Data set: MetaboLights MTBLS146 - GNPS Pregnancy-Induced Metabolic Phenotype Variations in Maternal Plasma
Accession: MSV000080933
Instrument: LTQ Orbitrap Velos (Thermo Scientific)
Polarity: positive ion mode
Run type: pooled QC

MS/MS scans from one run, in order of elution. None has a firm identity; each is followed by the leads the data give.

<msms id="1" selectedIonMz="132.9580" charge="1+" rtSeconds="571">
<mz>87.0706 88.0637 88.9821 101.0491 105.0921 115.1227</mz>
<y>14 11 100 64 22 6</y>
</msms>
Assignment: Likely inorganic or metal-containing ion. A better scan would help confirm this. (p = 0.68)

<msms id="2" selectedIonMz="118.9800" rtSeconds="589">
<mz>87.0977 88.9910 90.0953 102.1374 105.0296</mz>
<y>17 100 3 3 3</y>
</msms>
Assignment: Likely inorganic or metal-containing ion. A better scan would help confirm this. (p = 0.78)

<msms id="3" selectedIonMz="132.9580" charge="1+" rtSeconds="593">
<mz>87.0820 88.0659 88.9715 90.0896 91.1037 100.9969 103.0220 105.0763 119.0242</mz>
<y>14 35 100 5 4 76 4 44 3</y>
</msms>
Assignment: Likely inorganic or metal-containing ion. A better scan would help confirm this. (p = 0.63)

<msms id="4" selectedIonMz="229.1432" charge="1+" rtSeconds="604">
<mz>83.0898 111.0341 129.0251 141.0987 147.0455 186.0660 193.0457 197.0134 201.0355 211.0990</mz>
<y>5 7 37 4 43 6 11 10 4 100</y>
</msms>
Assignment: Best ion formula, uncertain: C12H21O4+. A better scan would help confirm this. Some main peaks are unassigned, so the spectrum may be mixed.

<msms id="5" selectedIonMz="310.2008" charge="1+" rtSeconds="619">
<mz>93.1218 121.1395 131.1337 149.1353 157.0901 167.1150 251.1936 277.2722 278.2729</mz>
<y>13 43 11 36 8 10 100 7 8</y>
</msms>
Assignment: Best ion formula, uncertain: C15H29NNaO4+. This ion alone may not settle the call. Some main peaks are unassigned, so the spectrum may be mixed.

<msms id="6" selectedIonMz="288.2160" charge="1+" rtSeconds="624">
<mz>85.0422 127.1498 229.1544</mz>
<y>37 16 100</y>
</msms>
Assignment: Best ion formula, uncertain: C15H30NO4+. A better scan would help confirm this. Some main peaks are unassigned, so the spectrum may be mixed.

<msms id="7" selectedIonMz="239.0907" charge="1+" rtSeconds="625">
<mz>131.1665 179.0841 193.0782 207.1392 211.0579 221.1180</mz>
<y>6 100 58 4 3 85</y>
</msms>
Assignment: The ion is C12H15O5+. A better scan would help confirm this. Some main peaks are unassigned, so the spectrum may be mixed.

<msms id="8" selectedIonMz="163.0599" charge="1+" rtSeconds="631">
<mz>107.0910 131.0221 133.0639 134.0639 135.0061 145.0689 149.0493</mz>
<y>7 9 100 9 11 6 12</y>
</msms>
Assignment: Best ion formula, uncertain: C6H11O5+. A better scan would help confirm this. Some main peaks are unassigned, so the spectrum may be mixed.

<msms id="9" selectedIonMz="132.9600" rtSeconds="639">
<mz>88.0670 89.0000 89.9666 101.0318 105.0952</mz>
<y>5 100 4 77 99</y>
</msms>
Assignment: Likely inorganic or metal-containing ion. A better scan would help confirm this. (p = 0.78)

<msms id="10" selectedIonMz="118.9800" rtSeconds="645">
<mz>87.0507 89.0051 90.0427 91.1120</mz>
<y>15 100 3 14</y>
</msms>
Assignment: Likely inorganic or metal-containing ion. A better scan would help confirm this. (p = 0.78)

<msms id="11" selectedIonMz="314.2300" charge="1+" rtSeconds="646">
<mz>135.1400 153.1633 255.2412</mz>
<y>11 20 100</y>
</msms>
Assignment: Best ion formula, uncertain: C17H32NO4+. A better scan would help confirm this. Some main peaks are unassigned, so the spectrum may be mixed.

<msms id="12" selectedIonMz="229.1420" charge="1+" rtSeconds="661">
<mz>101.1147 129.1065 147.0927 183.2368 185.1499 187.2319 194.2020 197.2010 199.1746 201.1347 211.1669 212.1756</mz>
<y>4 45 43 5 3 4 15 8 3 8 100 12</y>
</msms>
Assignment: Best ion formula, uncertain: C12H21O4+. A better scan would help confirm this. Some main peaks are unassigned, so the spectrum may be mixed.

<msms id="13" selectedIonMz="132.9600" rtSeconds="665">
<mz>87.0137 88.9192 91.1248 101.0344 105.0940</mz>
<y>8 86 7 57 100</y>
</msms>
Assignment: Likely inorganic or metal-containing ion. A better scan would help confirm this. (p = 0.78)

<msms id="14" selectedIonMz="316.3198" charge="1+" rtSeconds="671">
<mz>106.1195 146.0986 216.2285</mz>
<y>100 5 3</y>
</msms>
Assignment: Best ion formula, uncertain: C19H42NO2+. A better scan would help confirm this. Some main peaks are unassigned, so the spectrum may be mixed.

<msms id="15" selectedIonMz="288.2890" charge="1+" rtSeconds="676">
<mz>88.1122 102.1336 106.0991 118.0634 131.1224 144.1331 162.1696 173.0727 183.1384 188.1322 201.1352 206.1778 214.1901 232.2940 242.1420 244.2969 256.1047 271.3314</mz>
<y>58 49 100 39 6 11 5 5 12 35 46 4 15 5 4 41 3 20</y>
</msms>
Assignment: Best ion formula, uncertain: C17H38NO2+. A better scan would help confirm this. Some main peaks are unassigned, so the spectrum may be mixed.

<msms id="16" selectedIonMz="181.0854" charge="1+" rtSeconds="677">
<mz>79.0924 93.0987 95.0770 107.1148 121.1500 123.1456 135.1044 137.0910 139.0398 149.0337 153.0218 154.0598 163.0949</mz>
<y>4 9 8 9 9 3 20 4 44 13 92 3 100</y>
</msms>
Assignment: Best ion formula, uncertain: C10H13O3+. A better scan would help confirm this. Some main peaks are unassigned, so the spectrum may be mixed.
